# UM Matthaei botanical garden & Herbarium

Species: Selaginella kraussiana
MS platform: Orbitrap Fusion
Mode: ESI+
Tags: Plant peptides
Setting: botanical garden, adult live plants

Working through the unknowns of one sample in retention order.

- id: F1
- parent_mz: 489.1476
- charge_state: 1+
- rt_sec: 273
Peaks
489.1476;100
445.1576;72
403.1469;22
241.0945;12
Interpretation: Mass differences fit CO2 to 445.1576, C3H2O3 to 403.1469. Ranked ion formulas (unconfirmed): C27H25N2O5S+ 0.17. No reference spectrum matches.

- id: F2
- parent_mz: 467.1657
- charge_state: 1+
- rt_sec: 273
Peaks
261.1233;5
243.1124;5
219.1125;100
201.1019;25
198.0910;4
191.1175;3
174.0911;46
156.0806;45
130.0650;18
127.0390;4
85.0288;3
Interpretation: Low-mass fragments fit 156.0806 C11H10N+, 130.0650 C9H8N+. Ranked ion formulas (unconfirmed): C21H27N2O10+ 0.44. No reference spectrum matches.

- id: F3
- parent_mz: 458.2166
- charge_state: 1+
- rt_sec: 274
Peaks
458.2166;30 = precursor
399.1432;86 = C22H23O7+ loss of C3H9N
381.1326;100 = C22H21O6+ loss of C3H11NO
369.1326;13 = C21H21O6+ loss of C4H11NO
Interpretation: Best ion formula, uncertain: C25H32NO7+.
Candidates for C25H32NO7 [M]+, with the chance of each: COc1cc(C2Oc3c(OC)cc(C=CC(=O)OCC[N+](C)(C)C)cc3C2CO)ccc1O (in silico), p=0.12; not listed, p=0.88

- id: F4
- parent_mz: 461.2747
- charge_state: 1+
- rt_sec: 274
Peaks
461.2754;22 = precursor
443.2646;56 = C24H35N4O4+ loss of H2O
426.2379;6 = C24H32N3O4+ loss of H2O + NH3
415.2697;6 = C23H35N4O3+ loss of CH2O2
398.2433;17 = C23H32N3O3+ loss of CH5NO2
389.2174;12 = C20H29N4O4+ loss of C4H8O
332.1961;16 = C18H26N3O3+
320.1965;5 = C17H26N3O3+
304.2015;36 = C17H26N3O2+
302.1858;27 = C17H24N3O2+
285.1592;26 = C17H21N2O2+
191.1176;100 = C11H15N2O+
162.0912;9 = C10H12NO+
84.0812;13 = C5H10N+
Interpretation: Tentatively CCC(C)C1NC(=O)C(N)Cc2cc(ccc2OC)C=CNC(=O)C(C(C)(O)CC)NC1=O or a related isomer (C24H36N4O5, [M+H]+). Class: Polypeptides.
Candidates for C24H36N4O5 [M+H]+, with the chance of each: CCC(C)C1NC(=O)C(N)Cc2cc(ccc2OC)C=CNC(=O)C(C(C)(O)CC)NC1=O, p=0.37; not listed, p=0.63

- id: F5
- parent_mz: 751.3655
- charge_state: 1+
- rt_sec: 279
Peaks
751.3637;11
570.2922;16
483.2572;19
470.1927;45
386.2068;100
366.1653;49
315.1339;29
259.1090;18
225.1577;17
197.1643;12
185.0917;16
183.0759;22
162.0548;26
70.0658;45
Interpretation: Low-mass fragments fit 70.0658 C4H8N+. Ranked ion formulas (unconfirmed): C37H55N2O14+ 0.14. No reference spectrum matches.

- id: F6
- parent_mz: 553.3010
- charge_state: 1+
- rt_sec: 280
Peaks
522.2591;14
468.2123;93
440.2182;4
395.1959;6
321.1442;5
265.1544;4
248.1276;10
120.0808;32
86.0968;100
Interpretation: Mass differences fit CH5N to 522.2591. Low-mass fragments fit 120.0808 C8H10N+, 86.0968 C5H12N+. No formula scored well. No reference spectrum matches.

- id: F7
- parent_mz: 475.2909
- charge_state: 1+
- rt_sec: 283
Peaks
475.2913;18 = precursor
457.2797;56 = C25H37N4O4+ loss of H2O
447.2965;7 = C24H39N4O4+ loss of CO
429.2861;14 = C24H37N4O3+ loss of CH2O2
398.2435;7 = C23H32N3O3+ loss of C2H7NO2
375.2395;6 = C20H31N4O3+
346.2122;17 = C19H28N3O3+
334.2119;23 = C18H28N3O3+
318.2172;29 = C18H28N3O2+
316.2015;56 = C18H26N3O2+
299.1748;9 = C18H23N2O2+
262.1546;11 = C14H20N3O2+
231.1123;9 = C13H15N2O2+
205.1333;100 = C12H17N2O+
Interpretation: Tentatively CCC(C)C1NC(=O)C(NC)Cc2cc(ccc2OC)C=CNC(=O)C(C(C)(O)CC)NC1=O or a related isomer (C25H38N4O5, [M+H]+).
Candidates for C25H38N4O5 [M+H]+, with the chance of each: CCC(C)C1NC(=O)C(NC)Cc2cc(ccc2OC)C=CNC(=O)C(C(C)(O)CC)NC1=O, p=0.63; not listed, p=0.37

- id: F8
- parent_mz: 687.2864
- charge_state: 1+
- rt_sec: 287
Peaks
669.2762;100 = C32H45O15+ loss of H2O
651.2640;16 = C32H43O14+ loss of 2 H2O
506.2129;12 = C26H34O10+•
489.1853;22
471.1746;30
427.1857;31
409.1749;13
381.1819;14
303.0972;12
287.1022;11
285.0860;14
181.0971;30
164.0703;29
123.0805;88 = C8H11O+
Interpretation: Ion C32H47O16+, likely [M+H]+ of C32H46O16; structure open. Class: Prenol lipids. A better scan would help confirm this.

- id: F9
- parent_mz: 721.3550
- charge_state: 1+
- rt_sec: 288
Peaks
721.3568;31 = precursor
703.3427;37 = C37H47N6O8+ loss of H2O
556.2755;73 = C28H38N5O7+
479.2281;11
459.2234;40 = C23H31N4O6+
332.1595;22
286.1553;17 = C16H20N3O2+
245.1274;28
235.1071;15 = C12H15N2O3+
217.1334;55 = C13H17N2O+
197.1282;22 = C10H17N2O2+
189.1018;12 = C11H13N2O+
120.0809;23 = C8H10N+
70.0657;100 = C4H8N+
Interpretation: Best ion formula, uncertain: C37H49N6O9+.

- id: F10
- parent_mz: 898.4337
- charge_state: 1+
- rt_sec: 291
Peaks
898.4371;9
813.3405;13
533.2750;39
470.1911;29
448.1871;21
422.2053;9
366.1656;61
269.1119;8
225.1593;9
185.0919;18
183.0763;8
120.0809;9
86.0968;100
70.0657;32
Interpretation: Low-mass fragments fit 120.0809 C8H10N+, 86.0968 C5H12N+, 70.0657 C4H8N+. No formula scored well. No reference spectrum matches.

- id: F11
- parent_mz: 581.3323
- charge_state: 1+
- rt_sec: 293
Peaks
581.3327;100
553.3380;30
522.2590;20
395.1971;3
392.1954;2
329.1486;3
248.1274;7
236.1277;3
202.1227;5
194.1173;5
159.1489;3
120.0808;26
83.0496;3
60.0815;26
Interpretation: Mass differences fit CO to 553.3380, C3H9N to 522.2590. Low-mass fragments fit 120.0808 C8H10N+, 83.0496 C5H7O+, 60.0815 C3H10N+. No formula scored well. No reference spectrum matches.

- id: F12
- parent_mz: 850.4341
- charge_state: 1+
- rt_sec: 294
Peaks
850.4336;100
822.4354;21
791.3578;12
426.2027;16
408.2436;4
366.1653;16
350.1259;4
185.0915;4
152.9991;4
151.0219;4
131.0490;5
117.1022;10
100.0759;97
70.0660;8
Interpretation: Low-mass fragments fit 117.1022 C5H13N2O+, 100.0759 C5H10NO+, 70.0660 C4H8N+. No formula scored well. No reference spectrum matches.

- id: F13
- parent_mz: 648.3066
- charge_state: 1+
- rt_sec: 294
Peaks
321.0806;12 = C12H17O10+
177.0387;4 = C6H9O6+
163.0598;49 = C6H11O5+
159.0284;17 = C6H7O5+
145.0493;100 = C6H9O4+
141.0180;48 = C6H5O4+
127.0388;29 = C6H7O3+
109.0289;4
97.0286;12 = C5H5O2+
91.0397;3
85.0288;56 = C4H5O2+
Interpretation: Ion C26H50NO17+, likely [M+NH4]+ of C26H46O17; structure open.

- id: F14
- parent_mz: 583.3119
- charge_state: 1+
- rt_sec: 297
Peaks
583.3137;14 = precursor
522.2593;13 = C29H36N3O6+ loss of C2H7NO
341.1490;14 = C19H21N2O4+
329.1490;10 = C18H21N2O4+
220.1092;6 = C11H14N3O2+
144.1017;72 = C7H14NO2+
120.0808;25 = C8H10N+
100.1123;100 = C6H14N+
Interpretation: Best ion formula, uncertain: C31H43N4O7+. A better scan would help confirm this.

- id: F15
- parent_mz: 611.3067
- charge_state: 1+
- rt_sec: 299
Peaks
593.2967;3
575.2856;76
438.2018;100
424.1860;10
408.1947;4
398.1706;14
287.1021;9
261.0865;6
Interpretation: Mass differences fit 2 H2O to 575.2856. Ranked ion formulas (unconfirmed): C32H43N4O8+ 0.13. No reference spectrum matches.

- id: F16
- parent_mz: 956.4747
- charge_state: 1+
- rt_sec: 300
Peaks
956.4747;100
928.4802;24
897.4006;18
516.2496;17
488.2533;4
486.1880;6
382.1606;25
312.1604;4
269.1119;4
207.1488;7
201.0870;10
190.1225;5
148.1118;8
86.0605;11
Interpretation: Mass differences fit CO to 928.4802, C3H9N to 897.4006. Low-mass fragments fit 148.1118 C10H14N+, 86.0605 C4H8NO+. No formula scored well. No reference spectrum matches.

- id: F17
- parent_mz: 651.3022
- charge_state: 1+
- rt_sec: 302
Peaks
651.2982;30 = precursor
619.2751;91 = C32H36N8NaO4+ loss of CH4O
589.2675;21
514.2222;56
488.2403;13
484.2083;64
482.1921;96
468.1748;13 = C23H23N7NaO3+
458.2289;13
452.1811;100
408.1927;13
331.0913;13
313.0809;10
122.0965;13 = C8H12N+
Interpretation: Ion C33H40N8NaO5+, likely [M+Na]+ of C33H40N8O5; structure open.

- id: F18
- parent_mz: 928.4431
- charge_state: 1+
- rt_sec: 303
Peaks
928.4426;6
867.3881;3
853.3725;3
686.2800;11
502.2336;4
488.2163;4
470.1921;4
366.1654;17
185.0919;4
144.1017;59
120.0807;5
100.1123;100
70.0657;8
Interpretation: Low-mass fragments fit 100.1123 C6H14N+, 70.0657 C4H8N+. No formula scored well. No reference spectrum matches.

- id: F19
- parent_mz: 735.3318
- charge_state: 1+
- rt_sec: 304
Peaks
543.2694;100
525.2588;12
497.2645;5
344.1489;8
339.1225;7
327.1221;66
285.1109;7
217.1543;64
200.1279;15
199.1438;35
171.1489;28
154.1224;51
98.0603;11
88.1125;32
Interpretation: Low-mass fragments fit 98.0603 C5H8NO+, 88.1125 C5H14N+. No formula scored well. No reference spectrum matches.

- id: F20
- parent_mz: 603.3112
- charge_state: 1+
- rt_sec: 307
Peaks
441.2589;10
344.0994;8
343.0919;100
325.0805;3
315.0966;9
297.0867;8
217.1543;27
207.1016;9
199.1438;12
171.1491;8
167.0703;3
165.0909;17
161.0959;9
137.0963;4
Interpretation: Ranked ion formulas (unconfirmed): C28H47N2O12+ 0.17. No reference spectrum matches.

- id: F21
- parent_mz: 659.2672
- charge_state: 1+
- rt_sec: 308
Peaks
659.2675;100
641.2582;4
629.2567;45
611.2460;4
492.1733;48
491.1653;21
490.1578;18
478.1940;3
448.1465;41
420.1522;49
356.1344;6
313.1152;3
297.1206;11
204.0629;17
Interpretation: Mass differences fit CH2O to 629.2567. Ranked ion formulas (unconfirmed): C29H43N2O15+ 0.11. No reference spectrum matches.

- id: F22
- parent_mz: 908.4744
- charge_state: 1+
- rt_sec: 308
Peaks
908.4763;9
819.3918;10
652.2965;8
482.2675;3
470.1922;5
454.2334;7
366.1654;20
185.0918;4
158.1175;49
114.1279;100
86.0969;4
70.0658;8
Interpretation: Best ion formula, uncertain: C47H71O17+. The selected precursor is its M+1 isotope peak.

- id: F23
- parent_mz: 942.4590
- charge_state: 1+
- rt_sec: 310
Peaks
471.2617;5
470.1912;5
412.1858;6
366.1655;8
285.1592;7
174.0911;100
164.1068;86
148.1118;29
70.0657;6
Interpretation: Low-mass fragments fit 148.1118 C10H14N+, 70.0657 C4H8N+. No formula scored well. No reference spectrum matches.

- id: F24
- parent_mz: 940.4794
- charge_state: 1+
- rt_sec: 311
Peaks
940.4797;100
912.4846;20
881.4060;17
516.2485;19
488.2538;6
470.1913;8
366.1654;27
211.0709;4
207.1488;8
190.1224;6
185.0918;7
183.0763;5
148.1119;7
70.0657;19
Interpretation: Mass differences fit CO to 912.4846, C3H9N to 881.4060. Low-mass fragments fit 148.1119 C10H14N+, 70.0657 C4H8N+. No formula scored well. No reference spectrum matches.

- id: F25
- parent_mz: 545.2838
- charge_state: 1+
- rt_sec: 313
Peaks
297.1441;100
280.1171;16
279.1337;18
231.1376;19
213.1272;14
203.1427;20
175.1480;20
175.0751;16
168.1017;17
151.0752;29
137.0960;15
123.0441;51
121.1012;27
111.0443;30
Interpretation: Low-mass fragments fit 123.0441 C7H7O2+, 121.1012 C9H13+, 111.0443 C6H7O2+. No formula scored well. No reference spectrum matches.

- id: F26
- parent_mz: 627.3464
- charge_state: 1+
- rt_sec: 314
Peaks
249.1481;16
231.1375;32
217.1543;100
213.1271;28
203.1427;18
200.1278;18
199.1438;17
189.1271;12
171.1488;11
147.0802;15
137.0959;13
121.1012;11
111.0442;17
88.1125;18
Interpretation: Low-mass fragments fit 121.1012 C9H13+, 111.0442 C6H7O2+, 88.1125 C5H14N+. No formula scored well. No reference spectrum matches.

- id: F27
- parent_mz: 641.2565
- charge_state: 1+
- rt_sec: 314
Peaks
641.2580;100 = precursor
611.2457;50 = C31H40NaO11+ loss of CH2O
597.4188;4
597.2657;15 = C31H42NaO10+ loss of CO2
567.2579;41 = C30H40NaO9+ loss of C2H2O3
474.1651;7
430.1714;8
417.1761;5 = C19H29O10+
387.1679;8
386.1825;6
203.0792;4
173.0378;4
119.0865;4 = C9H11+
Interpretation: Best ion formula, uncertain: C32H42NaO12+. A better scan would help confirm this.

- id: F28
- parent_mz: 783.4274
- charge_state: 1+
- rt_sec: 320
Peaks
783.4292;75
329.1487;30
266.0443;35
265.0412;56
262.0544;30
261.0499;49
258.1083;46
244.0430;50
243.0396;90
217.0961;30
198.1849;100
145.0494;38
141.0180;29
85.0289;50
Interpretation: Low-mass fragments fit 85.0289 C4H5O2+. No formula scored well. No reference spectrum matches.

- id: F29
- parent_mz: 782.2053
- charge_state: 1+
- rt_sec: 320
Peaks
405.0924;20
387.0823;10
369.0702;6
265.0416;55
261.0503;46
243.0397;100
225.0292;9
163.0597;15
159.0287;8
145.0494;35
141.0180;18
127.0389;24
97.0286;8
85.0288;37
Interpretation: Low-mass fragments fit 97.0286 C5H5O2+, 85.0288 C4H5O2+. No formula scored well. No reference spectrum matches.
